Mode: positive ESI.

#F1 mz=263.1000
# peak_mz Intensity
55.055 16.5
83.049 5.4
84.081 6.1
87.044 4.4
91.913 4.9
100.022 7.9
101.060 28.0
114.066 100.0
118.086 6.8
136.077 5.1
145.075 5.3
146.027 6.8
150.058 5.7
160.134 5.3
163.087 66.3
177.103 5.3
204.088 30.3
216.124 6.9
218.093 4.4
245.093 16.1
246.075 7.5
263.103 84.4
Tentative composition C11H16N2NaO4+. Likely class: Carboxylic acids and derivatives. This ion alone may not settle the call. Confidence 0.88. Retention 34 s.
Fragment ions: m/z 263.103 C11H16N2NaO4+ (precursor); m/z 204.088 C11H12N2O2+•; m/z 177.103 C10H13N2O+; m/z 163.087 C9H11N2O+; m/z 145.075 C9H9N2+; m/z 118.086 C5H12NO2+; m/z 101.060 C5H9O2+; m/z 87.044 C4H7O2+; m/z 84.081 C5H10N+; m/z 83.049 C5H7O+; m/z 55.055 C4H7+

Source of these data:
Organism: Mus musculus
Instrument: Q Exactive
Study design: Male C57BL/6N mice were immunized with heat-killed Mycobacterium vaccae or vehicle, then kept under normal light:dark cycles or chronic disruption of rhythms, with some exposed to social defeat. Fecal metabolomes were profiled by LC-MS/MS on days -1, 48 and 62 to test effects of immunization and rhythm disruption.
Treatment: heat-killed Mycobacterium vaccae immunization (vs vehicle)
Strain: C57BL/6N
Setting: normal light:dark cycle
Method: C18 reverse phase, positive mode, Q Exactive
Social defeat: SHC
Time: day 48
Latitude and longitude as deposited: 40.10 N, 107.25 W
Material: feces
Title: ONR Primary - Stool
Repository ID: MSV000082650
